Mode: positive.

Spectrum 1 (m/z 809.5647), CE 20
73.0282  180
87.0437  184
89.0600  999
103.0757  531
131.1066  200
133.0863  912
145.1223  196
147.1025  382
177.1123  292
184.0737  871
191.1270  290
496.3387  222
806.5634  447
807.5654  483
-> Low-mass fragments fit 147.1025 C7H15O3+, 89.0600 C4H9O2+, 87.0437 C4H7O2+, 73.0282 C3H5O2+. The spectrum may be mixed. It comes off at 5.4 min.

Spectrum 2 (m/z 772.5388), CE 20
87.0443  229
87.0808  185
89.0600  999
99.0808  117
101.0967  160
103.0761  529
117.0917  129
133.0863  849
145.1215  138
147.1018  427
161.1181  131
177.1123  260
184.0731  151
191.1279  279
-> Low-mass fragments fit 89.0600 C4H9O2+, 87.0443 C4H7O2+. The spectrum may be mixed. It comes off at 5.4 min.

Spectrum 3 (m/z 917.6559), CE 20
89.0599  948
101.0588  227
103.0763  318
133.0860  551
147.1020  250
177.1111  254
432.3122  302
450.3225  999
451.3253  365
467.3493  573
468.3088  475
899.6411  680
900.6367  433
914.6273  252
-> Low-mass fragments fit 103.0763 C5H11O2+, 89.0599 C4H9O2+. The spectrum may be mixed. It comes off at 5.4 min.

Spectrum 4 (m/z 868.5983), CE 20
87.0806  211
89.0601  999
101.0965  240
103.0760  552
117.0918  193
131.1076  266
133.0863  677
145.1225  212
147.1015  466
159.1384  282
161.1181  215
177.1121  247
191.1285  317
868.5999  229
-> Low-mass fragments fit 131.1076 C7H15O2+, 89.0601 C4H9O2+. The spectrum may be mixed. It comes off at 5.4 min.

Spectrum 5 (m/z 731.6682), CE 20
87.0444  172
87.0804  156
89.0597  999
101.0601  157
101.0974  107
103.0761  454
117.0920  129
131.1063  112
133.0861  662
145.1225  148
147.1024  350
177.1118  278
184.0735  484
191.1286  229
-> Low-mass fragments fit 117.0920 C6H13O2+, 101.0974 C6H13O+, 89.0597 C4H9O2+, 87.0444 C4H7O2+. The spectrum may be mixed. It comes off at 5.4 min.

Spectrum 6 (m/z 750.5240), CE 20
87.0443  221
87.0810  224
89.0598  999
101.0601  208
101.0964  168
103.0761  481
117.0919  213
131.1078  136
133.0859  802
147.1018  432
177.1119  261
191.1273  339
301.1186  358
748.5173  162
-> Low-mass fragments fit 131.1078 C7H15O2+, 117.0919 C6H13O2+, 89.0598 C4H9O2+, 87.0443 C4H7O2+. Tentative formulas, best first: C39H77NO10P+, score 0.15. The spectrum may be mixed. It comes off at 5.4 min.

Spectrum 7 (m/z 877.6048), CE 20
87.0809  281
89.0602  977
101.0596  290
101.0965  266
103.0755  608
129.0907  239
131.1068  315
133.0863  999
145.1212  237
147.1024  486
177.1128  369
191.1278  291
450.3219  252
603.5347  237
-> Low-mass fragments fit 89.0602 C4H9O2+. The spectrum may be mixed. It comes off at 5.4 min.

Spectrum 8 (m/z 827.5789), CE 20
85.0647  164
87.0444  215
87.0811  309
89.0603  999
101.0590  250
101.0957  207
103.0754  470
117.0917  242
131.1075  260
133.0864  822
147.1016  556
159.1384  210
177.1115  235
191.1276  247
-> Low-mass fragments fit 89.0603 C4H9O2+, 87.0444 C4H7O2+. The spectrum may be mixed. It comes off at 5.3 min.

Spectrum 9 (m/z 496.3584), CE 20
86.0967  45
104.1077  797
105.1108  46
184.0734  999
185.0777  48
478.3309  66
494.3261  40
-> Low-mass fragments fit 104.1077 C5H14NO+. Tentative formulas, best first: C26H51NNaO6+, score 0.10. It comes off at 5.4 min.

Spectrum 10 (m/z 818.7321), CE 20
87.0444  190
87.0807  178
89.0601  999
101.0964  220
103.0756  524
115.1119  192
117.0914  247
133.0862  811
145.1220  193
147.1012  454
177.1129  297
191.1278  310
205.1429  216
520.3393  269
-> Low-mass fragments fit 89.0601 C4H9O2+, 87.0444 C4H7O2+. The spectrum may be mixed. It comes off at 5.4 min.

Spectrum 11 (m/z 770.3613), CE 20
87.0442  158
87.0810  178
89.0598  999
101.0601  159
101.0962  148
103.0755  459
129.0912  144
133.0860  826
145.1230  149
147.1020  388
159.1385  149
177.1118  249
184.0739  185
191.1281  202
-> Low-mass fragments fit 89.0598 C4H9O2+, 87.0442 C4H7O2+. The spectrum may be mixed. It comes off at 5.4 min.

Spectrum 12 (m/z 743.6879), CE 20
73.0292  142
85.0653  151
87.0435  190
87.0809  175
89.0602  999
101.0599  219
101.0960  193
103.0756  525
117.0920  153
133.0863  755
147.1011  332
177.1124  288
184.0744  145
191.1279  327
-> Low-mass fragments fit 117.0920 C6H13O2+, 89.0602 C4H9O2+, 87.0435 C4H7O2+, 73.0292 C3H5O2+. The spectrum may be mixed. It comes off at 5.4 min.

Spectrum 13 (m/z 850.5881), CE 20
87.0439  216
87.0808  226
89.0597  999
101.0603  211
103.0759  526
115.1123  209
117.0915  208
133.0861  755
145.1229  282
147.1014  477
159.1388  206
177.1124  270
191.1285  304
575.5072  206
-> Low-mass fragments fit 89.0597 C4H9O2+, 87.0439 C4H7O2+. The spectrum may be mixed. It comes off at 5.4 min.

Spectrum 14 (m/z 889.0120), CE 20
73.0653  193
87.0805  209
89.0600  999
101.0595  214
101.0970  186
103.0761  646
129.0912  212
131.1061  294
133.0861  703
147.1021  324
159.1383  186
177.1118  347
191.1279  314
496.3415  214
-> Low-mass fragments fit 101.0970 C6H13O+, 89.0600 C4H9O2+. The spectrum may be mixed. It comes off at 5.4 min.

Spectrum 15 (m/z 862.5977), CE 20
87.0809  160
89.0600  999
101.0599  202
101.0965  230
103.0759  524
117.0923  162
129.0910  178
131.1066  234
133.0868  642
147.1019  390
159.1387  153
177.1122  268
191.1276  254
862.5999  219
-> Low-mass fragments fit 117.0923 C6H13O2+, 89.0600 C4H9O2+. The spectrum may be mixed. It comes off at 5.4 min.

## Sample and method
Source: Homo sapiens
MS platform: Bruker Impact II QqTOF
Sample metadata: clinical group: decompensated NAFLD-related cirrhosis; material: serum; method: HILIC; SeQuant ZIC-pHILIC Column; Bruker Impact II QqTOF; chromatography: HILIC; SeQuant ZIC-pHILIC Column
Dataset: Cirrhosis-related metabolomics study
